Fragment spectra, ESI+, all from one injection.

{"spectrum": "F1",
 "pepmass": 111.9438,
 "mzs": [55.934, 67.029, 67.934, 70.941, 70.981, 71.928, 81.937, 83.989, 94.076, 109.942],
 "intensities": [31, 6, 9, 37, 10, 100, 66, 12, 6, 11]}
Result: Reads as inorganic or metal-containing ion. Estimated probability 0.80.

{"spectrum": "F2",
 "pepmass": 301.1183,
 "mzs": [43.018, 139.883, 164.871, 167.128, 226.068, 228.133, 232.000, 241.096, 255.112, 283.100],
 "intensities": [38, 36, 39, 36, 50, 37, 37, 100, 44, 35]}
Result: Likely formula C16H16N2O4 ([M+H]+, ion C16H17N2O4+). Some main peaks are unassigned, so the spectrum may be mixed.

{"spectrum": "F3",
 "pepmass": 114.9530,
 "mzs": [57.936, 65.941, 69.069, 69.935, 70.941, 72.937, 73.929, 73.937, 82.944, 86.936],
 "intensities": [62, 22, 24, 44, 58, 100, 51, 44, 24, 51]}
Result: Reads as inorganic or metal-containing ion. Estimated probability 0.80.

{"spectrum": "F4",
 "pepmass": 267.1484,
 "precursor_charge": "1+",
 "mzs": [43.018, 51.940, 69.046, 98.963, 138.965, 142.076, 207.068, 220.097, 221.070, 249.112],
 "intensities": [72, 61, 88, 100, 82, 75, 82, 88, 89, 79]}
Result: Small ions: 43.018 C2H3O+.

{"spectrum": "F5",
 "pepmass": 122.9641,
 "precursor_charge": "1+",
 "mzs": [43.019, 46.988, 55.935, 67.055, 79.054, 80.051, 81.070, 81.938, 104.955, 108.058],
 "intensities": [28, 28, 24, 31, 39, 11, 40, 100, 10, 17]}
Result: Probably not a sample metabolite as such: iron adduct ion, FeC3H3N2+. Estimated probability 0.94.

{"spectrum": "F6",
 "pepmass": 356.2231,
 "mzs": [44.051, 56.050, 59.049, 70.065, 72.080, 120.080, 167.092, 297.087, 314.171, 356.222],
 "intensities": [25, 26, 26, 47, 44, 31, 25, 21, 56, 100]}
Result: Best ion formula, uncertain: C22H30NO3+.

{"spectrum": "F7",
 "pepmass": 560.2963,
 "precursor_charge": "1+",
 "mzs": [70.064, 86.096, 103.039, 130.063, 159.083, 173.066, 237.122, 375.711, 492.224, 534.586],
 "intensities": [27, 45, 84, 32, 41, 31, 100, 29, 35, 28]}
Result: Small ions: 103.039 C4H7O3+, 86.096 C5H12N+, 70.064 C4H8N+. Often a marker: 86.096 (leucine or isoleucine immonium), 70.064 (proline immonium); isomers are possible.

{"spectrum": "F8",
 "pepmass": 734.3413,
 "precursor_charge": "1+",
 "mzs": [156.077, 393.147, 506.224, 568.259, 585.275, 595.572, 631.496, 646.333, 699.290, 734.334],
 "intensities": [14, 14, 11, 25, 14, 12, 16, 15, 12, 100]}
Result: Unassigned.

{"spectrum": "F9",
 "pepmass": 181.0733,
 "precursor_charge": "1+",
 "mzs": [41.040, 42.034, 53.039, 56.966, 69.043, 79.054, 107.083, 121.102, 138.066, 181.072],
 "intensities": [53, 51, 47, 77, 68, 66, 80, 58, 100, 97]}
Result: Small ions: 79.054 C6H7+, 53.039 C4H5+, 42.034 C2H4N+.

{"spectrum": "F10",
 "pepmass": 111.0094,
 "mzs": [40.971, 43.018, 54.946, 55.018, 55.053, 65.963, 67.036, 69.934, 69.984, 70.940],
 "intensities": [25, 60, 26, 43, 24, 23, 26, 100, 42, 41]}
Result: Precursor loses C4H8 to 54.946. Small ions: 55.018 C3H3O+.

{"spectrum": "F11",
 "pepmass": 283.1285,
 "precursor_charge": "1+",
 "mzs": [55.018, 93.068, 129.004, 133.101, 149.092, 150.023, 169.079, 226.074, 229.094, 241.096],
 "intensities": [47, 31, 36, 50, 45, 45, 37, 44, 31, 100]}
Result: Small ions: 133.101 C10H13+, 55.018 C3H3O+.

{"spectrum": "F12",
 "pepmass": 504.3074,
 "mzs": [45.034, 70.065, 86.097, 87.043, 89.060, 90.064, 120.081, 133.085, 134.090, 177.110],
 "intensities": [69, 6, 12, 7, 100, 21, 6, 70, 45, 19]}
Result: Small ions: 120.081 C8H10N+, 89.060 C4H9O2+, 87.043 C4H7O2+, 86.097 C5H12N+, 70.065 C4H8N+, 45.034 C2H5O+. Often a marker: 89.060 (polyethylene glycol unit); isomers are possible.

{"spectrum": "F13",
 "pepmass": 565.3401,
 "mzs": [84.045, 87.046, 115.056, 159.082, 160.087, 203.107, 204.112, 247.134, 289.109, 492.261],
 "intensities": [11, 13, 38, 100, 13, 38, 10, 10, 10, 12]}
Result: Small ions: 84.045 C4H6NO+.

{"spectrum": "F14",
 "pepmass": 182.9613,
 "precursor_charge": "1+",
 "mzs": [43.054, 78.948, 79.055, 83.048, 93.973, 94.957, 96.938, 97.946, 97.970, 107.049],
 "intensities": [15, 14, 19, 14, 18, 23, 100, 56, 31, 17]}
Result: Unknown.

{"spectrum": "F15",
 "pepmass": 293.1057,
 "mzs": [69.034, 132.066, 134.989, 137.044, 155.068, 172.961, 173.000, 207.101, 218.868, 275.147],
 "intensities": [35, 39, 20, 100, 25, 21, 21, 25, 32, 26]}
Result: Not annotated.

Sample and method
Organism: Homo sapiens
Mass spectrometer: 6545 Q-TOF LC/MS
Data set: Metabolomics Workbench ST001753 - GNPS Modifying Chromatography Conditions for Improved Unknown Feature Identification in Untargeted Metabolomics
Tags: GNPS
MassIVE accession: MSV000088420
